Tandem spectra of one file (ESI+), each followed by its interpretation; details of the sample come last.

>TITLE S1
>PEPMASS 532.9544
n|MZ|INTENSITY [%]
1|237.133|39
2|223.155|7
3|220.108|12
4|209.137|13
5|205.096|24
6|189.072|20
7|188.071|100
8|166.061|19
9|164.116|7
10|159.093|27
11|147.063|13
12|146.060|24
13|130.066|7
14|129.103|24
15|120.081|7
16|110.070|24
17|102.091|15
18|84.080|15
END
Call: Fragments with one fitting formula: 130.066 C9H8N+, 120.081 C8H10N+, 84.080 C5H10N+. No confident formula. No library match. Observed at 3.6 min.

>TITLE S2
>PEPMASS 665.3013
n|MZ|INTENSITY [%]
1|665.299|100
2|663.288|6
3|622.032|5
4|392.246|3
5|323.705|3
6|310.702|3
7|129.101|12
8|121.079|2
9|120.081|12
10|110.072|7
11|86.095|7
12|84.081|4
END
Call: Fragments with one fitting formula: 120.081 C8H10N+, 84.081 C5H10N+. No confident formula. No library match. Observed at 3.8 min.

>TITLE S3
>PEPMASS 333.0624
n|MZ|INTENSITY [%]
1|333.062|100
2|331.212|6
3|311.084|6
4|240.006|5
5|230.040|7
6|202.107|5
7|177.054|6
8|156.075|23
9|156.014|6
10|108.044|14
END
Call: The ion is C12H14N4NaO4S+. Observed at 3.9 min.

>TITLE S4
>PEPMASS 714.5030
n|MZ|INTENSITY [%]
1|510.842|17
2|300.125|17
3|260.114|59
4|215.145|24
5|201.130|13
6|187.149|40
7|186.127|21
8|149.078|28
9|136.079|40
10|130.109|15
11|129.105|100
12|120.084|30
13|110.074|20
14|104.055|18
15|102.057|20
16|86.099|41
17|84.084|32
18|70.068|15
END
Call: Best ion formula, uncertain: C39H73NO8P+. This spectrum alone may not be enough to confirm it. Some main peaks are unassigned, so the spectrum may be mixed. Observed at 3.9 min.

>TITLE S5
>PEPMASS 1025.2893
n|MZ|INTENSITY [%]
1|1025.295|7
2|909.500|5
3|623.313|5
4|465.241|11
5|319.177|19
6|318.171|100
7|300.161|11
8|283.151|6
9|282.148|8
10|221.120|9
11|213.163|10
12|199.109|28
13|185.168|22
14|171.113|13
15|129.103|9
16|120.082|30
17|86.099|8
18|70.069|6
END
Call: Fragments with one fitting formula: 129.103 C6H13N2O+, 120.082 C8H10N+. No confident formula. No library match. Observed at 4.1 min.

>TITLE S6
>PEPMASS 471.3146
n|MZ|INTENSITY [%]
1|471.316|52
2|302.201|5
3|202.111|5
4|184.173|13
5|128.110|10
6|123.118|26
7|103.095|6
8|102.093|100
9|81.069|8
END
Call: Fragments with one fitting formula: 123.118 C9H15+, 102.093 C5H12NO+, 81.069 C6H9+. No confident formula. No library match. Observed at 4.7 min.

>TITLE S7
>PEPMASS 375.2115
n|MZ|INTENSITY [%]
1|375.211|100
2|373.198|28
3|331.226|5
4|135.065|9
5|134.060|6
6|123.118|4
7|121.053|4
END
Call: Fragments with one fitting formula: 123.118 C9H15+. Formula candidates: C17H31N2O7+, score 0.14. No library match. Observed at 4.7 min.

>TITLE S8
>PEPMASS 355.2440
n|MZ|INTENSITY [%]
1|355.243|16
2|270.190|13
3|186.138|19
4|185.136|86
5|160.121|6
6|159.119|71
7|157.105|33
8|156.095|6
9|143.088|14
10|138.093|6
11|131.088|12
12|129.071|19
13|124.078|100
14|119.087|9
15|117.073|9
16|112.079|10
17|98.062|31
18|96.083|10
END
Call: Fragments with one fitting formula: 119.087 C9H11+. No confident formula. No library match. Observed at 5.1 min.

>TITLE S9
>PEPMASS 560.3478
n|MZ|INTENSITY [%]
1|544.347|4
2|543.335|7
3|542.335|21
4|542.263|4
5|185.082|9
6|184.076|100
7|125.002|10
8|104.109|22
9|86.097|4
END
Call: Formula candidates: C27H51N3O7P+, score 0.10. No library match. Observed at 5.4 min.

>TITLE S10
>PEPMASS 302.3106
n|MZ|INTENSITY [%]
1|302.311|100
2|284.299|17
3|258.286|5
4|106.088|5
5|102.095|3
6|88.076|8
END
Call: Precursor loses H2O to 284.299. Fragments with one fitting formula: 88.076 C4H10NO+. No confident formula. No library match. Observed at 5.9 min.

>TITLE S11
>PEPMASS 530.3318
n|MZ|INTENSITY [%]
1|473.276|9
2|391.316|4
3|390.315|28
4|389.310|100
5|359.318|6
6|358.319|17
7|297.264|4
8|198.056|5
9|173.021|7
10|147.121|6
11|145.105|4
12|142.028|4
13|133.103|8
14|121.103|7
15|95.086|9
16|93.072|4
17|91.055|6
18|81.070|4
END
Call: Fragments with one fitting formula: 95.086 C7H11+, 91.055 C7H7+. No confident formula. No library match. Observed at 6.7 min.

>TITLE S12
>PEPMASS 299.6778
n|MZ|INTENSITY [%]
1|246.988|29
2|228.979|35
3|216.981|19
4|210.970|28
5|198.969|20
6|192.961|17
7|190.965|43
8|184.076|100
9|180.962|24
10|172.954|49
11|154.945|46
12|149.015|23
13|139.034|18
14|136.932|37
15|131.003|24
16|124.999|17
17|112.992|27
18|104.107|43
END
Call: No confident formula. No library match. Observed at 7.0 min.

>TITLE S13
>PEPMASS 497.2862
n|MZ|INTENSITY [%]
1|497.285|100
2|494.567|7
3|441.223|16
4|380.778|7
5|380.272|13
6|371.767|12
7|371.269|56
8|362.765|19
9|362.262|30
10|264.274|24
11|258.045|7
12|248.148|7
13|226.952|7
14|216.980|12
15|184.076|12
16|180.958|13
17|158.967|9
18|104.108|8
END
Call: Precursor loses C4H8 to 441.223. Fragments with one fitting formula: 104.108 C5H14NO+. No confident formula. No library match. Observed at 7.8 min.

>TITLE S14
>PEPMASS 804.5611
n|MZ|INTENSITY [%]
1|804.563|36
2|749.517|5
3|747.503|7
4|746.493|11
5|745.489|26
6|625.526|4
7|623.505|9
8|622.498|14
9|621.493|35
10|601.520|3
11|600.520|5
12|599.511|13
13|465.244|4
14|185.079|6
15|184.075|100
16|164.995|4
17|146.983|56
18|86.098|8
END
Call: Precursor loses C3H9N to 745.489. Fragments with one fitting formula: 86.098 C5H12N+. No confident formula. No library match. Observed at 8.3 min.

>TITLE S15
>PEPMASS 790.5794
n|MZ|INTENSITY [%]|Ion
1|790.580|15|C44H82NNaO7P+ precursor
2|788.615|2|
3|787.616|3|
4|733.517|2|
5|732.511|9|
6|731.507|19|
7|725.568|1|
8|608.516|2|
9|607.510|5|
10|603.546|1|
11|586.536|1|
12|585.532|3|
13|186.079|1|
14|185.077|8|
15|184.075|100|
16|146.983|7|C2H5NaO4P+
17|125.001|2|
18|86.098|3|
END
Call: Best ion formula, uncertain: C44H82NNaO7P+. Class: Glycerophospholipids. Estimated probability 0.74. Observed at 8.3 min.

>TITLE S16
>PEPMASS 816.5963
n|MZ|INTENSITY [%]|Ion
1|816.596|29|C46H84NNaO7P+ precursor
2|814.566|3|
3|813.560|3|
4|759.535|5|C43H77NaO7P+
5|758.528|14|
6|757.523|32|
7|754.476|2|
8|634.534|4|
9|633.528|9|C43H69O3+
10|630.489|4|C35H69NO6P+
11|629.481|3|
12|612.547|2|
13|611.549|3|
14|185.079|10|
15|184.075|100|C12H10NO+
16|146.983|15|
17|97.103|2|
18|86.098|4|
END
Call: Best ion formula, uncertain: C46H84NNaO7P+. Estimated probability 0.66. Observed at 8.4 min.

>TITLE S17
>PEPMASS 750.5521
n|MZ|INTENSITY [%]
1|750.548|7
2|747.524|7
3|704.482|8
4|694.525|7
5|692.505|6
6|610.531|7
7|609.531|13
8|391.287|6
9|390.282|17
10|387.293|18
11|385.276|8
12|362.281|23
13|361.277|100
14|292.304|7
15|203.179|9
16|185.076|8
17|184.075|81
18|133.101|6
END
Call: Precursor loses C2H8NO4P to 609.531. Fragments with one fitting formula: 133.101 C10H13+. No confident formula. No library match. Observed at 8.6 min.

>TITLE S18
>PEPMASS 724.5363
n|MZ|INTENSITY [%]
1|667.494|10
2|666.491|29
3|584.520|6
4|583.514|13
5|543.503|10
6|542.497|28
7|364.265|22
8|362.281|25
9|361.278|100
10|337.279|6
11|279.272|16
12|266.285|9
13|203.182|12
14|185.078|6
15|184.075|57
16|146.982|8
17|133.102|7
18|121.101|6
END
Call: Precursor loses C2H8NO4P to 583.514. Fragments with one fitting formula: 133.102 C10H13+, 121.101 C9H13+. No confident formula. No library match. Observed at 8.6 min.

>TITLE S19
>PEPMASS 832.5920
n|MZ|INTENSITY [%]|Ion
1|832.592|91|C48H83NO8P+ precursor
2|830.575|21|
3|829.563|13|
4|775.525|8|
5|774.523|28|C45H75O8P+•
6|773.518|55|
7|771.501|12|
8|770.492|11|
9|651.535|9|
10|650.527|28|
11|649.523|69|
12|647.505|14|
13|646.496|14|C39H69NO4P+
14|645.492|9|
15|627.543|14|
16|184.075|100|C5H15NO4P+
17|146.983|64|
18|86.098|13|C5H12N+
END
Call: Likely formula C48H82NO8P ([M+H]+, ion C48H83NO8P+). This scan alone may not settle the call. Estimated probability 0.82. Observed at 8.9 min.

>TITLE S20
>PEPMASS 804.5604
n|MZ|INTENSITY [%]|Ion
1|804.560|45|C46H79NO8P+ precursor
2|749.513|2|
3|747.496|5|
4|746.491|16|
5|745.487|33|C43H70O8P+
6|625.522|2|
7|623.499|4|
8|622.496|17|
9|621.492|41|
10|601.519|2|
11|600.514|4|
12|599.511|9|
13|313.277|4|
14|185.077|4|
15|184.075|100|
16|164.994|3|
17|146.983|33|
18|86.098|6|
END
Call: Likely the lipid PC 38:7 (C46H78NO8P, [M+H]+). This scan alone may not settle the call. Estimated probability 0.71. Observed at 8.9 min.

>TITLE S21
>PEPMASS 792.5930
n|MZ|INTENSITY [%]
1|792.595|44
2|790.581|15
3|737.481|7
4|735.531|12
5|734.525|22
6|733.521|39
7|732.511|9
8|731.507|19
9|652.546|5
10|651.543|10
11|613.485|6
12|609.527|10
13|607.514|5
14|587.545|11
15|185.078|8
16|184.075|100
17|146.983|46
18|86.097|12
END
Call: Precursor loses C3H9N to 733.521. Fragments with one fitting formula: 86.097 C5H12N+. No confident formula. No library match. Observed at 9.0 min.

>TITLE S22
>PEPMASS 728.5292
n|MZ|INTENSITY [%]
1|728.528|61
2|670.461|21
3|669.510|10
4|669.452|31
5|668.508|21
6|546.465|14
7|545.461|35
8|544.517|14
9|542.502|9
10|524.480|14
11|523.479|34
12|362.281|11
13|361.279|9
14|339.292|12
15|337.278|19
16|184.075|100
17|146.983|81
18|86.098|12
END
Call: Precursor loses C2H4O2 to 668.508. No confident formula. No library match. Observed at 9.0 min.

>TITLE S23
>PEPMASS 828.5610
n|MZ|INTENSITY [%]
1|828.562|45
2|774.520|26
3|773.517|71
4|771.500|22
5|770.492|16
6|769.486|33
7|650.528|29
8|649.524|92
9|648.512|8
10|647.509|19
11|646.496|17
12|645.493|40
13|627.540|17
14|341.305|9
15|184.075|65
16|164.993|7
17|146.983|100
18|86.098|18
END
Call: Precursor loses C3H9N to 769.486. Fragments with one fitting formula: 86.098 C5H12N+. No confident formula. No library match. Observed at 9.0 min.

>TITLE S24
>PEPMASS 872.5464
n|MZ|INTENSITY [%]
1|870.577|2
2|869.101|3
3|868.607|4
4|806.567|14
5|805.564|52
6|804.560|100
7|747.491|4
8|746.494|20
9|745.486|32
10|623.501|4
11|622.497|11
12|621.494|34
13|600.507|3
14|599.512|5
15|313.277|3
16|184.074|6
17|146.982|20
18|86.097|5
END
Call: Best ion formula, uncertain: C47H80NNaO10P+. This ion alone may not settle the call. Observed at 9.1 min.

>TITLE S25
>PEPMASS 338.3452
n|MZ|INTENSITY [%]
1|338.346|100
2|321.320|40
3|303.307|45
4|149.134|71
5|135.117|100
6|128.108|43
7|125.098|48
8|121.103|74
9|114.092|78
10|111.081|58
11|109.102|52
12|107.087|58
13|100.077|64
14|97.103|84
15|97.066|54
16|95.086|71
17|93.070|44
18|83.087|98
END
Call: Precursor loses NH3 to 321.320, H2O + NH3 to 303.307. Fragments with one fitting formula: 135.117 C10H15+, 128.108 C7H14NO+, 114.092 C6H12NO+, 109.102 C8H13+, 107.087 C8H11+, 100.077 C5H10NO+, 97.066 C6H9O+, 95.086 C7H11+, 93.070 C7H9+, 83.087 C6H11+. No confident formula. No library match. Observed at 9.2 min.

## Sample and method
Organism: Mus musculus
MS platform: impact
Study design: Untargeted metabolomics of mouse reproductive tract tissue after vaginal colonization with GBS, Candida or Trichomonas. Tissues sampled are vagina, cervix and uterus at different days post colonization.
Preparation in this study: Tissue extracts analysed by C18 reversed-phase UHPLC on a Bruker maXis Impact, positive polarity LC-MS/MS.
Method: C18 RP-UHPLC positive maXis Impact
Material: cervix
